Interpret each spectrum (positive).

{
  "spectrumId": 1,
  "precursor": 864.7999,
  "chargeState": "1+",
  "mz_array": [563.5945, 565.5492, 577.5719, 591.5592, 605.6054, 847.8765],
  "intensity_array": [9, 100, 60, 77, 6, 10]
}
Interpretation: Composition C54H106NO6+; not identified further. This scan alone may not settle the call. RT = 28.4 min

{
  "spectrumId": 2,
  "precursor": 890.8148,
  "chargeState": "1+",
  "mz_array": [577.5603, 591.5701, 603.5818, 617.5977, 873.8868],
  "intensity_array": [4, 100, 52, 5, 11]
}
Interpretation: Tentative composition C56H108NO6+. RT = 28.4 min

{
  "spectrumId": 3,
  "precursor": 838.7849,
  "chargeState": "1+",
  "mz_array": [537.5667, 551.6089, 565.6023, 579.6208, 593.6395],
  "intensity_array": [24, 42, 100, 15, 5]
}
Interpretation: Tentative composition C52H104NO6+. RT = 28.4 min

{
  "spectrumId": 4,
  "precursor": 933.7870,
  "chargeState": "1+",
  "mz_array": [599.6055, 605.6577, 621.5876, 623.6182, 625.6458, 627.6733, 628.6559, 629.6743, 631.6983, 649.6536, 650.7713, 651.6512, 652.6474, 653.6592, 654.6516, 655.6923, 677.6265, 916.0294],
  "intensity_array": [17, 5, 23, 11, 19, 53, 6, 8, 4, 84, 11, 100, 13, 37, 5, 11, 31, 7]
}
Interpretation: Tentative composition C59H106NaO6+. This ion alone may not settle the call. RT = 28.4 min

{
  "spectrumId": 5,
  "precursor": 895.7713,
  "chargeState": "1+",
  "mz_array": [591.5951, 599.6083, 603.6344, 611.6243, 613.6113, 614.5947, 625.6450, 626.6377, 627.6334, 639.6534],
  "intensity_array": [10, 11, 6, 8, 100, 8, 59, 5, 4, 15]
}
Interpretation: C56H104NaO6+; most likely C56H104O6 as [M+Na]+. No structure assigned. Class: Glycerolipids. This scan alone may not settle the call. Estimated probability 0.92. RT = 28.5 min

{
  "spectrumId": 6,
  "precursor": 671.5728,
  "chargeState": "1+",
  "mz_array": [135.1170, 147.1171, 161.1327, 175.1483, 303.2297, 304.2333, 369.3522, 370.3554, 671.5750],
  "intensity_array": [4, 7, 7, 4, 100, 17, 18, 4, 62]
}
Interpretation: Peaks explained: 369.3522 C27H45+, 303.2297 C18H32NaO2+, 161.1327 C12H17+, 147.1171 C11H15+. A weak lead: CE 18:2, C45H76O2, [M+Na]+. Estimated probability 0.57. RT = 28.5 min

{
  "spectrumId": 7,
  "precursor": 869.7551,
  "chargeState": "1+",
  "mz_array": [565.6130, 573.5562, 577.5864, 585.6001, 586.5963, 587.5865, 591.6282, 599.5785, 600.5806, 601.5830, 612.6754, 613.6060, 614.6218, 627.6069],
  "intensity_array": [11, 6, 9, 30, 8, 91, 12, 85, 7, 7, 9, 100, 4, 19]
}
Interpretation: Composition C54H102NaO6+; not identified further. This scan alone may not settle the call. RT = 28.5 min

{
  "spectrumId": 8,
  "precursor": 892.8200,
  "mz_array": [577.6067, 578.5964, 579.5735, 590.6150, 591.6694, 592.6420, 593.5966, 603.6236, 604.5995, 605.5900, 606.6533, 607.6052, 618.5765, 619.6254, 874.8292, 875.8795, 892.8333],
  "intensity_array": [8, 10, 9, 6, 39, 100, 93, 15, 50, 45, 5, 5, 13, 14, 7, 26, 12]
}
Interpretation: Tentative composition C56H108NO6+. What was isolated is the M+2 isotope of that ion. RT = 28.5 min

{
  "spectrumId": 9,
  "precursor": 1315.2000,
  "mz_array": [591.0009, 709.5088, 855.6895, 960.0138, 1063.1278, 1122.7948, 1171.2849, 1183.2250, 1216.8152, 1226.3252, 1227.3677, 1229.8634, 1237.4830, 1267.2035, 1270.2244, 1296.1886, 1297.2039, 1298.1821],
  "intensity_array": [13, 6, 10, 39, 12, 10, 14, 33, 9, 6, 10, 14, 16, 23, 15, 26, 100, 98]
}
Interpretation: Composition C90H156NO4+; not identified further. This ion alone may not settle the call. RT = 28.6 min

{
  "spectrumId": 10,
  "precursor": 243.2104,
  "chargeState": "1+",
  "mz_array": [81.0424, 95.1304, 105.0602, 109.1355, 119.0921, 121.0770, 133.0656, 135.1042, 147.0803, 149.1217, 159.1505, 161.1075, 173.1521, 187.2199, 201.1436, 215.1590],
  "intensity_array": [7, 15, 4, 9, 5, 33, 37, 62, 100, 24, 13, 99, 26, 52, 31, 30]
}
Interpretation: Composition C18H27+; not identified further. This scan alone may not settle the call. Much of the strong signal is not assigned to this ion. RT = 28.6 min

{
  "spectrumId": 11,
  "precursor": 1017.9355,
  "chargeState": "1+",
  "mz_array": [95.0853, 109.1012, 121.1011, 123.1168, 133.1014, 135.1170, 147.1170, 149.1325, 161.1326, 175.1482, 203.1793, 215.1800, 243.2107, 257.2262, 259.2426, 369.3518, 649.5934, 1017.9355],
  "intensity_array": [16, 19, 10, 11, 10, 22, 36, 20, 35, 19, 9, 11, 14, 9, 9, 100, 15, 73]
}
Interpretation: Small ions: 161.1326 C12H17+, 149.1325 C11H17+, 147.1170 C11H15+, 135.1170 C10H15+, 109.1012 C8H13+. No formula scored well. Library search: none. RT = 28.6 min

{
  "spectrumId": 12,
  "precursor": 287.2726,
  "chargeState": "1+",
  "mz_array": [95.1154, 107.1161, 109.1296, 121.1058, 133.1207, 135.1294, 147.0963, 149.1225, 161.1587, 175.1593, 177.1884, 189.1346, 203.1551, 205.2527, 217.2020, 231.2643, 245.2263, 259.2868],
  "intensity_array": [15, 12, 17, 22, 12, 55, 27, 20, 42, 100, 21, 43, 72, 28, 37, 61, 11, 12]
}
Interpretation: Precursor loses C3H6 to 245.2263. Composition C21H35+; not identified further. This scan alone may not settle the call. Much of the strong signal is not assigned to this ion. RT = 28.6 min

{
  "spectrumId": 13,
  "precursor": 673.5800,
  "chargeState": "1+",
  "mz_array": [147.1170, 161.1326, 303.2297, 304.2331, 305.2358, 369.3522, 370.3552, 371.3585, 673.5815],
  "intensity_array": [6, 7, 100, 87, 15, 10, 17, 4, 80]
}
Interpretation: Composition C45H76NaO2+; not identified further. What was isolated is the M+2 isotope of that ion. RT = 28.7 min

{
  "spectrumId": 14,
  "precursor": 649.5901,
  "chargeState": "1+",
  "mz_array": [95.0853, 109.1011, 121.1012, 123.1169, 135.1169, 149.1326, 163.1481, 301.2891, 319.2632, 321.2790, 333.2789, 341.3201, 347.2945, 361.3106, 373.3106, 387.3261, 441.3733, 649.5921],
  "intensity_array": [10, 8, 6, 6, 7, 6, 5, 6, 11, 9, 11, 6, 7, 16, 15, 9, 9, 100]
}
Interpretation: A weak lead: CE 18:2, C45H76O2, [M+H]+. Estimated probability 0.51. RT = 28.7 min

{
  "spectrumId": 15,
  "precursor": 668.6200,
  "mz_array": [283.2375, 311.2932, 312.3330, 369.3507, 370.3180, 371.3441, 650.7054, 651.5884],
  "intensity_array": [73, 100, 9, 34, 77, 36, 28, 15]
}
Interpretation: Tentative composition C41H82NO5+. This scan alone may not settle the call. Much of the strong signal is not assigned to this ion. RT = 28.7 min

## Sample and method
Acquired on: LTQ Velos ETD
Study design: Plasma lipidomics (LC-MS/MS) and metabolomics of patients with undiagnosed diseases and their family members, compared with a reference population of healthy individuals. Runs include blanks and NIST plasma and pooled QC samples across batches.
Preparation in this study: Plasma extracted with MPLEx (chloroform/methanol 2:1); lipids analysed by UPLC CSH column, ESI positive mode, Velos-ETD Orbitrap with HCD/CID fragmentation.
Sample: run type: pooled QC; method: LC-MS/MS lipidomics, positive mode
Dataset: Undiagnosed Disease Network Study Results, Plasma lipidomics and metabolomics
